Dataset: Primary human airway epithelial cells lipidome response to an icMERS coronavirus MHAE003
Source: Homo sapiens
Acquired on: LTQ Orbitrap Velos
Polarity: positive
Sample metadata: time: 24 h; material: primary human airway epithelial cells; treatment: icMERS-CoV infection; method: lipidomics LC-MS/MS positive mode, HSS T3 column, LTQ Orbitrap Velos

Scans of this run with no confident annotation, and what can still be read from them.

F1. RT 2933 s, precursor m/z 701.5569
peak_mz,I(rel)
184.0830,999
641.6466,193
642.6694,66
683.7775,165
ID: Probably SM 34:2;O2, C39H77N2O6P, as [M+H]+. This scan alone may not settle the call.
Peak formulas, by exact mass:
- 184.0830 C8H12N2O3+•

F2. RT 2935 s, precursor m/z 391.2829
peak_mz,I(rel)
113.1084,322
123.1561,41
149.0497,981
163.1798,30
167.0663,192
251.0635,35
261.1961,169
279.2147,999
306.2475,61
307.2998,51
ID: Reads as siloxane background ion.

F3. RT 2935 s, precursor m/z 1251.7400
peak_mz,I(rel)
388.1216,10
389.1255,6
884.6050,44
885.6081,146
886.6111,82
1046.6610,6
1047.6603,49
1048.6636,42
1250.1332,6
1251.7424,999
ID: Tentative composition C60H110N2NaO23+. What was isolated is the M+2 isotope of that ion.

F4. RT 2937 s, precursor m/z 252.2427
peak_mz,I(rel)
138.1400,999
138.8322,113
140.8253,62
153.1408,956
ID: Ion formula C15H30N3+; adduct and structure open. This scan alone may not settle the call. Much of the strong signal is not assigned to this ion.

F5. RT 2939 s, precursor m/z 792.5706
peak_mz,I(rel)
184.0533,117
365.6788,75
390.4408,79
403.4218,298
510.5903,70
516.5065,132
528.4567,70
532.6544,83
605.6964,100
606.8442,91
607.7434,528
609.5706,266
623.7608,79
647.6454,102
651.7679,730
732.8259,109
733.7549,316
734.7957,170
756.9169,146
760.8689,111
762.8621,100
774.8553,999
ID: Tentative composition C42H83NO10P+. Much of the strong signal is not assigned to this ion.

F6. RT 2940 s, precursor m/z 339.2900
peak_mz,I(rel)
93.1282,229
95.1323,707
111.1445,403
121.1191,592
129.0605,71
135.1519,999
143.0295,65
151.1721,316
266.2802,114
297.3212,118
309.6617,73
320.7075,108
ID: Tentative composition C21H39O3+. This scan alone may not settle the call. Much of the strong signal is not assigned to this ion.

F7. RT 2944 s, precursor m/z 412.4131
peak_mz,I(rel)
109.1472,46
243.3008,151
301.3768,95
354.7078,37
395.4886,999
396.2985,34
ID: Tentative composition C26H54NO2+. Much of the strong signal is not assigned to this ion.

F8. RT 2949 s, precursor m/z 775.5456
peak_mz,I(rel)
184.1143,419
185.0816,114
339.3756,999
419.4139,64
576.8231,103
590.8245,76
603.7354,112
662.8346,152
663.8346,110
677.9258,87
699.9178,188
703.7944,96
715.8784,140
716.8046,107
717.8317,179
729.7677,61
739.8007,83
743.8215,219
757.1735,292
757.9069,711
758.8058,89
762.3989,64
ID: Tentative composition C42H80O10P+. This scan alone may not settle the call. Much of the strong signal is not assigned to this ion.

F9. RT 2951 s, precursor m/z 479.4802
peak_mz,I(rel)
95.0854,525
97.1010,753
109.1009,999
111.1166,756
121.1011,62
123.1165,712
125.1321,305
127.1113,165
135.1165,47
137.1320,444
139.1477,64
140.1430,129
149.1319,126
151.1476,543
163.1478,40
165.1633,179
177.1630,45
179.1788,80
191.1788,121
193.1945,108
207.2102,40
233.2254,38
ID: Tentatively the lipid FA 32:1 (C32H62O2, [M+H]+). This scan alone may not settle the call.
Peak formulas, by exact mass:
- 95.0854 C7H11+
- 97.1010 C7H13+
- 109.1009 C8H13+
- 111.1166 C8H15+
- 121.1011 C9H13+
- 123.1165 C9H15+
- 125.1321 C9H17+
- 127.1113 C8H15O+
- 135.1165 C10H15+
- 137.1320 C10H17+
- 139.1477 C10H19+
- 149.1319 C11H17+
- 151.1476 C11H19+
- 163.1478 C12H19+
- 165.1633 C12H21+
- 177.1630 C13H21+
- 179.1788 C13H23+
- 191.1788 C14H23+
- 193.1945 C14H25+
- 207.2102 C15H27+

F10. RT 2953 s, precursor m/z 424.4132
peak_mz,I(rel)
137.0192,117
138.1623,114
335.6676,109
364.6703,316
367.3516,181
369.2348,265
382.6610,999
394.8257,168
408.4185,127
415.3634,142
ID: Ion formula C27H54NO2+; adduct and structure open. This scan alone may not settle the call. Much of the strong signal is not assigned to this ion.

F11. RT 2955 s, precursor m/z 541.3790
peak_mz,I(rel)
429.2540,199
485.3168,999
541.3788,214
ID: Tentative composition C34H54O3P+.
Peak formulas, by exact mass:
- 429.2540 C26H38O3P+ loss of C8H16
- 485.3168 C30H46O3P+ loss of C4H8
- 541.3788 C34H54O3P+ precursor

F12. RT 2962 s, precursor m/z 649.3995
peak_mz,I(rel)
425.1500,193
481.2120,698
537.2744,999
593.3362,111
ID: Losses from the precursor: C4H8 to 593.3362. Formula candidates: C40H58O5P+ (score 0.20, explains 100%). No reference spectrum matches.

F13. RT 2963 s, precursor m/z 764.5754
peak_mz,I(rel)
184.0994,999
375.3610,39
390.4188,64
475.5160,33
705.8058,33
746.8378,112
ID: Tentative composition C41H83NO9P+. This scan alone may not settle the call.

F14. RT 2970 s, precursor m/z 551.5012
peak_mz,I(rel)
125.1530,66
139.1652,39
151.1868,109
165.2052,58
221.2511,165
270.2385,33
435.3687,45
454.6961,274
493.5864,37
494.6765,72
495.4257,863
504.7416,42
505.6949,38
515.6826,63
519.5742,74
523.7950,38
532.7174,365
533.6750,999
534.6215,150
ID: Ion formula C35H67O4+; adduct and structure open. This scan alone may not settle the call.

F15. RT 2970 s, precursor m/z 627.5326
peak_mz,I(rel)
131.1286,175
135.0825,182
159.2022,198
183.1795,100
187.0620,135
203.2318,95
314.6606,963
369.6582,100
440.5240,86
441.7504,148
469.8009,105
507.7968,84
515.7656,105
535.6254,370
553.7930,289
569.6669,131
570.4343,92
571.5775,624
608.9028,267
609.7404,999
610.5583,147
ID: Tentative composition C41H71O4+.

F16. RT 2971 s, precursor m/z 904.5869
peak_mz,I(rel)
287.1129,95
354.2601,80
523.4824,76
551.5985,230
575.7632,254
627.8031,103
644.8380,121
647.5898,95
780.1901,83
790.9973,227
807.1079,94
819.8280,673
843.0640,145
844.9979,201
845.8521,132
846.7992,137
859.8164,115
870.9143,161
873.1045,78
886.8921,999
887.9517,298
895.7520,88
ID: Tentative composition C47H87NO13P+. Much of the strong signal is not assigned to this ion.

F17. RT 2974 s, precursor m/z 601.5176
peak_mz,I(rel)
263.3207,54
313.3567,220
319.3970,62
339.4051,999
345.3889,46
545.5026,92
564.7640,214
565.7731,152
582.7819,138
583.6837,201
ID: Tentative composition C39H69O4+. This scan alone may not settle the call. Much of the strong signal is not assigned to this ion.

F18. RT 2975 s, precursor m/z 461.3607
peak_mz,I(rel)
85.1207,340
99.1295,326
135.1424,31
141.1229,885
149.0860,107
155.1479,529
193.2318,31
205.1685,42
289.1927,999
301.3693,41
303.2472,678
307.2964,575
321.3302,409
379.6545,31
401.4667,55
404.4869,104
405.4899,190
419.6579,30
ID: Ion formula C29H49O4+; adduct and structure open. This scan alone may not settle the call. Much of the strong signal is not assigned to this ion.

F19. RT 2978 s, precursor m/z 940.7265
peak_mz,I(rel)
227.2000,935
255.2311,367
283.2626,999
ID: Tentatively CCCCCCCCCCCCCCCC(=O)OCCOCCOCCOCCOCCOCCOCCOCCOCCOCCOCCOC(=O)CCCCCCCCCCC or a related isomer (C50H98O14, [M+NH4]+). Likely class: Glycerolipids.
Peak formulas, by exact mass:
- 227.2000 C14H27O2+
- 255.2311 C16H31O2+
- 283.2626 C18H35O2+
Structure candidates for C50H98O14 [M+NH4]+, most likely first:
- CCCCCCCCCCCCCCCC(=O)OCCOCCOCCOCCOCCOCCOCCOCCOCCOCCOCCOC(=O)CCCCCCCCCCC, p=63%
- something else, p=37%

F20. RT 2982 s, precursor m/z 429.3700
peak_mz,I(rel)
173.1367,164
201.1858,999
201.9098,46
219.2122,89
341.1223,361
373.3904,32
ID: Tentative composition C29H49O2+. This scan alone may not settle the call.
Peak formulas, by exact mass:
- 201.1858 C12H25O2+

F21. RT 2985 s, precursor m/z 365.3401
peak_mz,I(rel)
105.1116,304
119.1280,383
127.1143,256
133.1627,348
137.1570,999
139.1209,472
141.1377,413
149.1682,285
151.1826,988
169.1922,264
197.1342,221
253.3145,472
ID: Ion formula C24H45O2+; adduct and structure open. This scan alone may not settle the call. Much of the strong signal is not assigned to this ion.

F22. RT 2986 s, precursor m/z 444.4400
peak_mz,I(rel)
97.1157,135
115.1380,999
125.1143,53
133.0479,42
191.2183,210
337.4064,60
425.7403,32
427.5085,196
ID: Tentative composition C27H58NO3+. This scan alone may not settle the call. Much of the strong signal is not assigned to this ion.
